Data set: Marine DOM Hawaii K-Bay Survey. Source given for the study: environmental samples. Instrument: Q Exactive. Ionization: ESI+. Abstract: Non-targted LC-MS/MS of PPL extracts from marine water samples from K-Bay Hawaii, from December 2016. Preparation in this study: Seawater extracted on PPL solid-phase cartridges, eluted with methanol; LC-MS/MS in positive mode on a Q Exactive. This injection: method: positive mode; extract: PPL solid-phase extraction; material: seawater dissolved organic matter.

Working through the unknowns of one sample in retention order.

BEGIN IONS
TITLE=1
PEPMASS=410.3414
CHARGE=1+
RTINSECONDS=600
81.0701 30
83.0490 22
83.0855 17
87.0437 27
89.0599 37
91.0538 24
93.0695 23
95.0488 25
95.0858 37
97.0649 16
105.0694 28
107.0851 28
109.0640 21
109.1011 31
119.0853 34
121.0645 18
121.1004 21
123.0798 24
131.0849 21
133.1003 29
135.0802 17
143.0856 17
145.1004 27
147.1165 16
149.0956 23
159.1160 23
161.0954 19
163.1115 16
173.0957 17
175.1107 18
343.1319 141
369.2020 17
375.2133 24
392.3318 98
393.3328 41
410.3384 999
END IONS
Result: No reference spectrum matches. No confident formula. Fragments with one fitting formula: 147.1165 C11H15+, 143.0856 C11H11+, 119.0853 C9H11+, 109.1011 C8H13+, 105.0694 C8H9+, 95.0858 C7H11+, 93.0695 C7H9+, 91.0538 C7H7+, 89.0599 C4H9O2+, 87.0437 C4H7O2+, 83.0855 C6H11+, 81.0701 C6H9+. Possible markers: 91.0538 (benzyl or tropylium), 89.0599 (polyethylene glycol unit).

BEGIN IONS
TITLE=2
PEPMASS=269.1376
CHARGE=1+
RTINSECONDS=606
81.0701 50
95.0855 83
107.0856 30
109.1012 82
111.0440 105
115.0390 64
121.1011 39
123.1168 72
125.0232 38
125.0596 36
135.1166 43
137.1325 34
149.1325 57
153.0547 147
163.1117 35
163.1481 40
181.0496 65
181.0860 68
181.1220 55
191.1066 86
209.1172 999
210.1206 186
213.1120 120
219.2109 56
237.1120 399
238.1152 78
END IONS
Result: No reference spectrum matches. No confident formula. Fragments with one fitting formula: 149.1325 C11H17+, 123.1168 C9H15+, 115.0390 C5H7O3+, 109.1012 C8H13+, 95.0855 C7H11+, 81.0701 C6H9+.

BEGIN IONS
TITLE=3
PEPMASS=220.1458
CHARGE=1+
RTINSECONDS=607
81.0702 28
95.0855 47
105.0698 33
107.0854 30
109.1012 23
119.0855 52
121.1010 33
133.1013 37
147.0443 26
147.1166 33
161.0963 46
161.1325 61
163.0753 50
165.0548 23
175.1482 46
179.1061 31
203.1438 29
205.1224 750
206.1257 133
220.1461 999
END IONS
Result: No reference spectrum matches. No confident formula. Fragments with one fitting formula: 161.1325 C12H17+, 119.0855 C9H11+, 95.0855 C7H11+.

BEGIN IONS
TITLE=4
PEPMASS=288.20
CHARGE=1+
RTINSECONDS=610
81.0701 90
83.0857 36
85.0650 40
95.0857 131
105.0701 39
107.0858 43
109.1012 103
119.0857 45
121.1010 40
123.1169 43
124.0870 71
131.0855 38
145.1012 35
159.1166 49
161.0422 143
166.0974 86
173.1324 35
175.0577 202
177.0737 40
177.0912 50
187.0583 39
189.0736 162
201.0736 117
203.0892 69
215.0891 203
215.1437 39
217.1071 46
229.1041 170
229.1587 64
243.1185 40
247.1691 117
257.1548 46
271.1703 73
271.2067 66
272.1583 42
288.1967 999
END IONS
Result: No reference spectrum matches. No confident formula. Fragments with one fitting formula: 123.1169 C9H15+, 109.1012 C8H13+, 95.0857 C7H11+, 83.0857 C6H11+, 81.0701 C6H9+.

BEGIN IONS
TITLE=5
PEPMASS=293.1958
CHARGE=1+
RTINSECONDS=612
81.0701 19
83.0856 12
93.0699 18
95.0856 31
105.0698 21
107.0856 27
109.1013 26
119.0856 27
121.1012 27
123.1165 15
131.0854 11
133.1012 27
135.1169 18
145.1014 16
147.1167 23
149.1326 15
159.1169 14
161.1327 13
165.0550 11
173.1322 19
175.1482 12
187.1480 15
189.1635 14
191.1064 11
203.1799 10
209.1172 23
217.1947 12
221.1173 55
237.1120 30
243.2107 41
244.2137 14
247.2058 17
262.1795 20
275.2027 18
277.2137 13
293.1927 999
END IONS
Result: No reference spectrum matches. No confident formula. Fragments with one fitting formula: 161.1327 C12H17+, 159.1169 C12H15+, 149.1326 C11H17+, 145.1014 C11H13+, 119.0856 C9H11+, 109.1013 C8H13+, 107.0856 C8H11+, 93.0699 C7H9+, 83.0856 C6H11+, 81.0701 C6H9+.

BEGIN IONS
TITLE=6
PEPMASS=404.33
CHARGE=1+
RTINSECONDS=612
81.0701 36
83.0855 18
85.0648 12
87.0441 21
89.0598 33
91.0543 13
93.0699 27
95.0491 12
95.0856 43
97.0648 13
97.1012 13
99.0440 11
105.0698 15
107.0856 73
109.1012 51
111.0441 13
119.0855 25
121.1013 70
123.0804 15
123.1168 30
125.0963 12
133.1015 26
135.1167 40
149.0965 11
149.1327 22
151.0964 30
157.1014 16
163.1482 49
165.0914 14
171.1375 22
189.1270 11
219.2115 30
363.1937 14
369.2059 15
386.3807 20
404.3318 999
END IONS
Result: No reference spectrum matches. No confident formula. Fragments with one fitting formula: 163.1482 C12H19+, 157.1014 C12H13+, 149.1327 C11H17+, 135.1167 C10H15+, 133.1015 C10H13+, 123.1168 C9H15+, 121.1013 C9H13+, 119.0855 C9H11+, 109.1012 C8H13+, 107.0856 C8H11+, 105.0698 C8H9+, 97.1012 C7H13+, 95.0856 C7H11+, 93.0699 C7H9+, 91.0543 C7H7+, 89.0598 C4H9O2+, 87.0441 C4H7O2+, 83.0855 C6H11+, 81.0701 C6H9+. Possible markers: 91.0543 (benzyl or tropylium), 89.0598 (polyethylene glycol unit).

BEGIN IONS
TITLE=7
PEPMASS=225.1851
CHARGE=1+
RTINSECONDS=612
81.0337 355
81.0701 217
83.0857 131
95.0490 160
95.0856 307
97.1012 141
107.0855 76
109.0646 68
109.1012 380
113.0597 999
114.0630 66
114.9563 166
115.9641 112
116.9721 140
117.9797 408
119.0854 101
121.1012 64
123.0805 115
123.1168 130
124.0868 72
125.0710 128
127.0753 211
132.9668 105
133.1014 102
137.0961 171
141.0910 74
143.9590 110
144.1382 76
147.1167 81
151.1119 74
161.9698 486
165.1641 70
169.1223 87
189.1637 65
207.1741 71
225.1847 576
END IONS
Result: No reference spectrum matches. No confident formula. Fragments with one fitting formula: 165.1641 C12H21+, 123.1168 C9H15+, 121.1012 C9H13+, 109.1012 C8H13+, 107.0855 C8H11+, 97.1012 C7H13+, 95.0856 C7H11+, 83.0857 C6H11+, 81.0701 C6H9+.

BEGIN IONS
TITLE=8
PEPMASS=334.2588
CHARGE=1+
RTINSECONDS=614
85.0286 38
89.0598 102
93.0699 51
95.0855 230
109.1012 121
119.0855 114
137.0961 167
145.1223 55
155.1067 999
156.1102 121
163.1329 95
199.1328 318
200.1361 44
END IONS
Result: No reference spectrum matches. No confident formula. Fragments with one fitting formula: 163.1329 C8H19O3+, 119.0855 C9H11+, 109.1012 C8H13+, 95.0855 C7H11+, 93.0699 C7H9+, 89.0598 C4H9O2+.

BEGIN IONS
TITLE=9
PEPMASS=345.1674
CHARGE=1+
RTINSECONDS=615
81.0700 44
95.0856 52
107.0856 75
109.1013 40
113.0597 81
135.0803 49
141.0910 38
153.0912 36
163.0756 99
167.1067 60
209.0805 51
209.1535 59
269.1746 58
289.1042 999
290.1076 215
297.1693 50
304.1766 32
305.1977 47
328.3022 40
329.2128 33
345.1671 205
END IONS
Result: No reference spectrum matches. No confident formula. Fragments with one fitting formula: 107.0856 C8H11+, 95.0856 C7H11+.

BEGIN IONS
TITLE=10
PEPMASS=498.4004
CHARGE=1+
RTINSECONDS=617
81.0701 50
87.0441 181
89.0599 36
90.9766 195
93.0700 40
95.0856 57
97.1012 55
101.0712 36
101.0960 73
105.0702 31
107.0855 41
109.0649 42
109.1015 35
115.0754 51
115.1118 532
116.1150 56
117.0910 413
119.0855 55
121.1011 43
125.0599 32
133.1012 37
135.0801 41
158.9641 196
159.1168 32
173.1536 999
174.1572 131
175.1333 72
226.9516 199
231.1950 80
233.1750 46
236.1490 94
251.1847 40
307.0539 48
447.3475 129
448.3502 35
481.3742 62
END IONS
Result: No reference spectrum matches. No confident formula. Fragments with one fitting formula: 119.0855 C9H11+, 97.1012 C7H13+, 95.0856 C7H11+, 87.0441 C4H7O2+.

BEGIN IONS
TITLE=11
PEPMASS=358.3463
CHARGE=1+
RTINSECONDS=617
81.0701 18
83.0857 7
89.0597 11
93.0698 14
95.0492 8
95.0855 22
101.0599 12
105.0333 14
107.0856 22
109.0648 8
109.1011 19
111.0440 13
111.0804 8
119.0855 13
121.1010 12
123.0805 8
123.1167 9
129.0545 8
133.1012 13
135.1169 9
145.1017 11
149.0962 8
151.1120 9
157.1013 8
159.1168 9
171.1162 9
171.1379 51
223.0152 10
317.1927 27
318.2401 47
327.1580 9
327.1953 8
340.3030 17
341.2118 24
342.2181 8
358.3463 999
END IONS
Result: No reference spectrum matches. No confident formula. Fragments with one fitting formula: 159.1168 C12H15+, 157.1013 C12H13+, 145.1017 C11H13+, 135.1169 C10H15+, 133.1012 C10H13+, 123.1167 C9H15+, 121.1010 C9H13+, 119.0855 C9H11+, 109.1011 C8H13+, 107.0856 C8H11+, 95.0855 C7H11+, 93.0698 C7H9+, 89.0597 C4H9O2+, 83.0857 C6H11+, 81.0701 C6H9+. Possible markers: 89.0597 (polyethylene glycol unit).

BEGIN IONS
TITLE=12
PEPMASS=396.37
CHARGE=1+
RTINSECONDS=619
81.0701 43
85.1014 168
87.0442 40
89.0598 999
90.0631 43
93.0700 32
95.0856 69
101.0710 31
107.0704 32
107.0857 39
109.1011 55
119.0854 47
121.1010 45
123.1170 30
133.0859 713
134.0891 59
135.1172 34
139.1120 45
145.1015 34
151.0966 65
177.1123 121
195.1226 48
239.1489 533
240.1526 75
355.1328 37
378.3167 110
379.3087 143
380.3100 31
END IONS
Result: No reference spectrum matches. No confident formula. Fragments with one fitting formula: 109.1011 C8H13+, 95.0856 C7H11+, 89.0598 C4H9O2+, 85.1014 C6H13+. Possible markers: 89.0598 (polyethylene glycol unit).

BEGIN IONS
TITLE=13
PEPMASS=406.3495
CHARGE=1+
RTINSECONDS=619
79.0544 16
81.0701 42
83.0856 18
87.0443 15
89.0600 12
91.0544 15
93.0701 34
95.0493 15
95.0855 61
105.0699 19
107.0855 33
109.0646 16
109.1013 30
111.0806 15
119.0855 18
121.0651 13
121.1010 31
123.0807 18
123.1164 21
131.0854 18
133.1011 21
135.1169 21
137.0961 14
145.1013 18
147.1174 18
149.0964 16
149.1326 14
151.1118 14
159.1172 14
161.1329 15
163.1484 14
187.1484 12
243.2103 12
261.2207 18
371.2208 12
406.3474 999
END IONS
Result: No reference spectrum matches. No confident formula. Fragments with one fitting formula: 163.1484 C12H19+, 161.1329 C12H17+, 159.1172 C12H15+, 149.1326 C11H17+, 147.1174 C11H15+, 145.1013 C11H13+, 135.1169 C10H15+, 133.1011 C10H13+, 131.0854 C10H11+, 123.1164 C9H15+, 121.1010 C9H13+, 119.0855 C9H11+, 109.1013 C8H13+, 107.0855 C8H11+, 105.0699 C8H9+, 95.0855 C7H11+, 93.0701 C7H9+, 91.0544 C7H7+, 89.0600 C4H9O2+, 87.0443 C4H7O2+, 83.0856 C6H11+, 81.0701 C6H9+, 79.0544 C6H7+. Possible markers: 91.0544 (benzyl or tropylium), 89.0600 (polyethylene glycol unit).

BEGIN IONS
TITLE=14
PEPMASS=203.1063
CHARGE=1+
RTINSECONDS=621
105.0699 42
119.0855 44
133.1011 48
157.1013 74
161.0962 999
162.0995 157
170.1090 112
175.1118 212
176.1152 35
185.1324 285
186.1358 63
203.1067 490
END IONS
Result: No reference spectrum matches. No confident formula. Fragments with one fitting formula: 157.1013 C12H13+.

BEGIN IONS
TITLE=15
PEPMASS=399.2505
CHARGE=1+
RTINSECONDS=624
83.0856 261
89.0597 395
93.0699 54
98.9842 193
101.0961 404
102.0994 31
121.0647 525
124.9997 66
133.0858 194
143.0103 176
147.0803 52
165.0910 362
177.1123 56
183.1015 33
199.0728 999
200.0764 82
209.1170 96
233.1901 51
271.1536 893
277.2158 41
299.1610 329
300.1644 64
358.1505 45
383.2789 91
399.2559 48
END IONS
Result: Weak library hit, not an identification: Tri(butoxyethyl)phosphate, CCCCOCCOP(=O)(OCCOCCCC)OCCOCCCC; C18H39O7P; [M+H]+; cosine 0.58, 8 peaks. No confident formula. Fragments with one fitting formula: 93.0699 C7H9+, 89.0597 C4H9O2+, 83.0856 C6H11+. Possible markers: 89.0597 (polyethylene glycol unit).

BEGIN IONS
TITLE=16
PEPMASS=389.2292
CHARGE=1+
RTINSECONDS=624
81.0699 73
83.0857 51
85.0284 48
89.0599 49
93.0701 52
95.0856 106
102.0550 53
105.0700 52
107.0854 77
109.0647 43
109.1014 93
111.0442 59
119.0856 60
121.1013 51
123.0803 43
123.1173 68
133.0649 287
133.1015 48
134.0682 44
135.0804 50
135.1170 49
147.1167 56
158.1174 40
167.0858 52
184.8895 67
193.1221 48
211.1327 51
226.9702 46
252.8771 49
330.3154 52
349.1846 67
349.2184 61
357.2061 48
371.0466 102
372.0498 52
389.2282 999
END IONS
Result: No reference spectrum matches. No confident formula. Fragments with one fitting formula: 147.1167 C11H15+, 135.1170 C10H15+, 133.1015 C10H13+, 123.1173 C9H15+, 121.1013 C9H13+, 119.0856 C9H11+, 109.1014 C8H13+, 107.0854 C8H11+, 105.0700 C8H9+, 102.0550 C4H8NO2+, 95.0856 C7H11+, 93.0701 C7H9+, 89.0599 C4H9O2+, 85.0284 C4H5O2+, 83.0857 C6H11+, 81.0699 C6H9+. Possible markers: 89.0599 (polyethylene glycol unit).
